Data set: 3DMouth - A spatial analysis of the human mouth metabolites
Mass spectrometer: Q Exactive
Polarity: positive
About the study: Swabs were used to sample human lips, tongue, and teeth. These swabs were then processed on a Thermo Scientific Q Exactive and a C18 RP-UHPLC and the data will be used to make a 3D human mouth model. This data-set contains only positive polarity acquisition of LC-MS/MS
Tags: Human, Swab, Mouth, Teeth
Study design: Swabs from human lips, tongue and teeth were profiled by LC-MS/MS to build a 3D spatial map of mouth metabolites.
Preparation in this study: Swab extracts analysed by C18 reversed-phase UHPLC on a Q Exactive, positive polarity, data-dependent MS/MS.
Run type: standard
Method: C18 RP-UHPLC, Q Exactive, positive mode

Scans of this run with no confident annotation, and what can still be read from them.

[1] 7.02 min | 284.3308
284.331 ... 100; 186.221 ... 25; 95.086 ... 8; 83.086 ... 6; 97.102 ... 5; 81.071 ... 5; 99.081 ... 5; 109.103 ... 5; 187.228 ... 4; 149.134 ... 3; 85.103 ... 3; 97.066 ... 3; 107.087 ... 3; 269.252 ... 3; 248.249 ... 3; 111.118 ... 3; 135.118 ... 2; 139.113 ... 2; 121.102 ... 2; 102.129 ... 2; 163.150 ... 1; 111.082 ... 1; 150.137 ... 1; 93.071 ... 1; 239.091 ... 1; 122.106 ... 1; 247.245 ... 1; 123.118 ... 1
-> Tentative composition C19H42N+. This scan alone may not settle the call.

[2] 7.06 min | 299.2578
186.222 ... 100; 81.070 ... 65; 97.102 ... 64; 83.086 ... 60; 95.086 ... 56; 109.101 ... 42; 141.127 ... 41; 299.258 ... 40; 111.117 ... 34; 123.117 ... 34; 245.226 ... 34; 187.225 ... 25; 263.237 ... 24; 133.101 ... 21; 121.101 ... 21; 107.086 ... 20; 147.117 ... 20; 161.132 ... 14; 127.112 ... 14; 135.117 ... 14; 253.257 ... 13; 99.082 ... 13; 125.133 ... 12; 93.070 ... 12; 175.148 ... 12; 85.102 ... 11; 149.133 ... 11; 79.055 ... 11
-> Likely formula C18H34O3 ([M+H]+, ion C18H35O3+). Confidence 0.77.
Candidates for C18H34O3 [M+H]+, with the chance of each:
FA 18:1+1O, CCCCCCCCC1OC1CCCCCCCC(=O)O, p=10%
not listed, p=90%
Peak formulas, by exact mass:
299.258 C18H35O3+ precursor
263.237 C18H31O+
245.226 C18H29+
161.132 C12H17+
149.133 C11H17+
147.117 C11H15+
141.127 C9H17O+
135.117 C10H15+
133.101 C10H13+
127.112 C8H15O+
125.133 C9H17+
123.117 C9H15+
121.101 C9H13+
111.117 C8H15+
109.101 C8H13+
107.086 C8H11+
99.082 C6H11O+
97.102 C7H13+
95.086 C7H11+
93.070 C7H9+
85.102 C6H13+
83.086 C6H11+
81.070 C6H9+
79.055 C6H7+

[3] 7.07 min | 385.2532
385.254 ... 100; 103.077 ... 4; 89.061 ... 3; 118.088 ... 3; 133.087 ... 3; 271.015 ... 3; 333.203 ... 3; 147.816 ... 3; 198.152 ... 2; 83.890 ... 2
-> Tentative composition C19H38NaO6+. This ion alone may not settle the call.
